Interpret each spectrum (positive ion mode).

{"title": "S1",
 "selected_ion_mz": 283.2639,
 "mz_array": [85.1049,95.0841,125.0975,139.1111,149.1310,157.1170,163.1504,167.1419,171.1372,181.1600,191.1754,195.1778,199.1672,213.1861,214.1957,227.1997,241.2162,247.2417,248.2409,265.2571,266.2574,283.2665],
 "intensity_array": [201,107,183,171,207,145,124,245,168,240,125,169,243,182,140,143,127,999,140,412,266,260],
 "annotation": ["","C7H11+","C8H13O+","C9H15O+","C11H17+","","","C11H19O+","C10H19O2+","C12H21O+","","","C12H23O2+ loss of C6H12","C13H25O2+ loss of C5H10","","C14H27O2+ loss of C4H8","C15H29O2+ loss of C3H6","C18H31+ loss of 2 H2O","","","","C18H35O2+ (precursor)"]}
Interpretation: Likely formula C18H34O2 ([M+H]+, ion C18H35O2+). Likely class: Fatty Acyls. RT = 7.7 min

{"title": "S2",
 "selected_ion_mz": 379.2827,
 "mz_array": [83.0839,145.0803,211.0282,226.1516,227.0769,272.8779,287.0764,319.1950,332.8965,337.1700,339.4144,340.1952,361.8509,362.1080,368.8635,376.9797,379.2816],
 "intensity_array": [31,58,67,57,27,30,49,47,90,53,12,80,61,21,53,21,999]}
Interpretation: Composition C21H40NaO4+; not identified further. Another ion of the same compound would help confirm this. RT = 7.3 min

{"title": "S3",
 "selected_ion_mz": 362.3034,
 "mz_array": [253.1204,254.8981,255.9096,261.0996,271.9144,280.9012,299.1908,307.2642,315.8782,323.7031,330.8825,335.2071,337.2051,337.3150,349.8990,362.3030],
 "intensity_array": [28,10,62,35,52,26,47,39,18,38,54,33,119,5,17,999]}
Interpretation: Best ion formula, uncertain: C21H41NNaO2+. Another ion of the same compound would help confirm this. RT = 7.3 min

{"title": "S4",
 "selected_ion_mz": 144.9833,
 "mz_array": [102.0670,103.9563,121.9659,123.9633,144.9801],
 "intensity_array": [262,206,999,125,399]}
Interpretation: Best ion formula, uncertain: C5H2N2NaS+. This scan alone may not settle the call. Much of the strong signal is not assigned to this ion. RT = 8.4 min

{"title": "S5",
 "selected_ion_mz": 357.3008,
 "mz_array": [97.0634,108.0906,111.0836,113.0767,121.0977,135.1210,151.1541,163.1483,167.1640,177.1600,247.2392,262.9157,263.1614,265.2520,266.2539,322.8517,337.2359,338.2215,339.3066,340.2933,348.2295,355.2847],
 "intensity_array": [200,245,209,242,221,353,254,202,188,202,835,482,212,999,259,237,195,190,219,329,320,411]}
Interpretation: Best ion formula, uncertain: C21H41O4+. Much of the strong signal is not assigned to this ion. RT = 7.4 min

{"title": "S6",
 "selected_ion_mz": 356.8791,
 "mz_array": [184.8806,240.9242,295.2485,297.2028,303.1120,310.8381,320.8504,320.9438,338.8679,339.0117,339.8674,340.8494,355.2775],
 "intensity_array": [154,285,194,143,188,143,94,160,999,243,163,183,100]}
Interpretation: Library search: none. Formula: undetermined. Losses from the precursor: H2O to 338.8679, C2H6O to 310.8381. RT = 8.5 min

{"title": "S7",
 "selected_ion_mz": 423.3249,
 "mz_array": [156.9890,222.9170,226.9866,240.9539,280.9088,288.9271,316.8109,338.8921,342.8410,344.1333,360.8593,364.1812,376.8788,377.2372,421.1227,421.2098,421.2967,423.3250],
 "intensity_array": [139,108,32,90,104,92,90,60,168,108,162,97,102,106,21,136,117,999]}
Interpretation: Composition C27H44NaO2+; not identified further. Another ion of the same compound would help confirm this. Much of the strong signal is not assigned to this ion. RT = 8.1 min

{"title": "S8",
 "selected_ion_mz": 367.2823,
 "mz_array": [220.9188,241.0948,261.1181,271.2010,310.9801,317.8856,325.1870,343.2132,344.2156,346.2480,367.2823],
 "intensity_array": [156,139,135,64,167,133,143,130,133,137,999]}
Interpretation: Best ion formula, uncertain: C20H40NaO4+. Another ion of the same compound would help confirm this. RT = 7.4 min

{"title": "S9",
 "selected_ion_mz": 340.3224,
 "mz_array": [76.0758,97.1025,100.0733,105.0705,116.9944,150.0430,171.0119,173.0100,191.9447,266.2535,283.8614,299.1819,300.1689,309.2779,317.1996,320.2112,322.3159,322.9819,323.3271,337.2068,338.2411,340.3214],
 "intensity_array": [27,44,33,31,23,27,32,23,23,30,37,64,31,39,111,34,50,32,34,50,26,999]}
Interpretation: Best ion formula, uncertain: C21H42NO2+. This scan alone may not settle the call. RT = 7.3 min

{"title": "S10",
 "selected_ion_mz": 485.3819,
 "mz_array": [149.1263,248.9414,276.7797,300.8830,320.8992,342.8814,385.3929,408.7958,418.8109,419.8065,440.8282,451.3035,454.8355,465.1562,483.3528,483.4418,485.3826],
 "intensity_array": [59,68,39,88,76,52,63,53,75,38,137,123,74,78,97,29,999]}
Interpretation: Best ion formula, uncertain: C26H54NaO6+. Another ion of the same compound would help confirm this. RT = 8.0 min

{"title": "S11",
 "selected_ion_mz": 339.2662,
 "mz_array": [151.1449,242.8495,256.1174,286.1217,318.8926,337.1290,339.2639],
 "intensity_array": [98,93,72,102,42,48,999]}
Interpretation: Best ion formula, uncertain: C22H36NaO+. Another ion of the same compound would help confirm this. RT = 8.2 min

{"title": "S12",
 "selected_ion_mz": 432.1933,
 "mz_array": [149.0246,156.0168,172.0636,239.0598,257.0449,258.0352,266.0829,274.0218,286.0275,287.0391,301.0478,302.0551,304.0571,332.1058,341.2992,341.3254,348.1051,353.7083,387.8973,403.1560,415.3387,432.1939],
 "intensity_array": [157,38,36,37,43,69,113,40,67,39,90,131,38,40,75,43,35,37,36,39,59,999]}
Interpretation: Best ion formula, uncertain: C24H31ClNO4+. RT = 7.5 min

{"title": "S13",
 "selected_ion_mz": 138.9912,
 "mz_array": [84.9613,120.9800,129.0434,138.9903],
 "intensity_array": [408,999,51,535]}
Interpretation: Probably not a sample metabolite as such: calcium adduct ion, CaCH7O5+. This scan alone may not settle the call. RT = 7.4 min

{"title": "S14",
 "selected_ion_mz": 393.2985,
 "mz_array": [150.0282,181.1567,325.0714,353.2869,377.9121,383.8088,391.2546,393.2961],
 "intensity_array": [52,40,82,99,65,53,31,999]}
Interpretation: Composition C22H42NaO4+; not identified further. Another ion of the same compound would help confirm this. RT = 8.2 min

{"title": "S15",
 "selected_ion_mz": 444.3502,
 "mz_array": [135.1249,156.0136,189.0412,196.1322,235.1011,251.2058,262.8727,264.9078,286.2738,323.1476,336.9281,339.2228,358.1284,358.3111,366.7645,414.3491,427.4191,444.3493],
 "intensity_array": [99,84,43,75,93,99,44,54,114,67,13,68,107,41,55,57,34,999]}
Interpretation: Best ion formula, uncertain: C28H46NO3+. This scan alone may not settle the call. RT = 7.8 min

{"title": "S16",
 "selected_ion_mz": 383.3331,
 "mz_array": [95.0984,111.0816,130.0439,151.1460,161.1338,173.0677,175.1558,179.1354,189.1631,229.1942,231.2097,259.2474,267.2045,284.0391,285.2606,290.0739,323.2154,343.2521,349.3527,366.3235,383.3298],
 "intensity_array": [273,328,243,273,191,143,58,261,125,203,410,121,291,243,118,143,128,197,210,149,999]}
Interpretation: Best ion formula, uncertain: C27H43O+. This scan alone may not settle the call. RT = 8.1 min

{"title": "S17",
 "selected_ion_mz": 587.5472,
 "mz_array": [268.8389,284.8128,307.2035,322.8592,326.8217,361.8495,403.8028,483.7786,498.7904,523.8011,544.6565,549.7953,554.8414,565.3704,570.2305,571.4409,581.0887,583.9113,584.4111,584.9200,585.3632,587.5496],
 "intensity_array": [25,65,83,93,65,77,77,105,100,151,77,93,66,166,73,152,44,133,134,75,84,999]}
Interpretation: Composition C36H72N2NaO2+; not identified further. Another ion of the same compound would help confirm this. RT = 8.5 min

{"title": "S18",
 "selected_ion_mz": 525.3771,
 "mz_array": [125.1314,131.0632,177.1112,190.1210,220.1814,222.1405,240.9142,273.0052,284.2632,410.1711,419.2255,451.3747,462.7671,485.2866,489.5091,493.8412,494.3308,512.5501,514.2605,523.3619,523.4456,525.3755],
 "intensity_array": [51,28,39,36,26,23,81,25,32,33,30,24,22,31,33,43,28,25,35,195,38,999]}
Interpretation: Composition C28H54NaO7+; not identified further. This scan alone may not settle the call. RT = 7.7 min

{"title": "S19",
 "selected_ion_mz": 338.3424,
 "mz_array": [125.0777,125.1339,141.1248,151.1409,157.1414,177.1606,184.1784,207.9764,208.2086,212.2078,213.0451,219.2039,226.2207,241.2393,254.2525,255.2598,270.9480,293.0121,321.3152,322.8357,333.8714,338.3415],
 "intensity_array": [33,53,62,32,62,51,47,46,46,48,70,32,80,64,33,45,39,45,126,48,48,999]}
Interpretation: Best ion formula, uncertain: C22H44NO+. RT = 8.4 min

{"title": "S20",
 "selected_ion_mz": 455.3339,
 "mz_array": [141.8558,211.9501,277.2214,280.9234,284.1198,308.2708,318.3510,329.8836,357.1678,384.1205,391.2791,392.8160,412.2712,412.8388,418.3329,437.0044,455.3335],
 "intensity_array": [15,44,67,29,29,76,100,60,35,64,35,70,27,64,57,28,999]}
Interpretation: Best ion formula, uncertain: C24H48NaO6+. Another ion of the same compound would help confirm this. RT = 7.5 min

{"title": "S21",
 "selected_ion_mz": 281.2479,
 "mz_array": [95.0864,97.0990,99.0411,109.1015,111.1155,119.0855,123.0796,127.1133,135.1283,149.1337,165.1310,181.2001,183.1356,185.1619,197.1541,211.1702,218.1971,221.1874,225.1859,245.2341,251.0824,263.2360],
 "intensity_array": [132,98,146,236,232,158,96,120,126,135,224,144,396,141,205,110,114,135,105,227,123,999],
 "annotation": ["C7H11+","","","C8H13+","C8H15+","C9H11+","C8H11O+","C8H15O+","","C11H17+","","","","","C12H21O2+ loss of C6H12","C13H23O2+ loss of C5H10","","","C14H25O2+ loss of C4H8","","","C18H31O+ loss of H2O"]}
Interpretation: A weak lead: FA 18:2, C18H32O2, [M+H]+. RT = 7.3 min

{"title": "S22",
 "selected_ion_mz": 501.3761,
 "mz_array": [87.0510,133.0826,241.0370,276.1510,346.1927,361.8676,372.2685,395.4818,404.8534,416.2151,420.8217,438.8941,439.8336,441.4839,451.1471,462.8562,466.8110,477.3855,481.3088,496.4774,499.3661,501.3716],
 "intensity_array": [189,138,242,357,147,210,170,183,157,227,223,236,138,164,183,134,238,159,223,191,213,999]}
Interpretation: Best ion formula, uncertain: C26H54NaO7+. Another ion of the same compound would help confirm this. Much of the strong signal is not assigned to this ion. RT = 7.4 min

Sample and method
Sample origin: Homo sapiens
Acquired on: maXis
Sample: extract: ethanol-water 1:1; method: C18 reverse phase, ESI positive, maXis; clinical group: healthy; material: facial skin swab
Data set: Shiseido skin samples
Tags: skin, beauty products
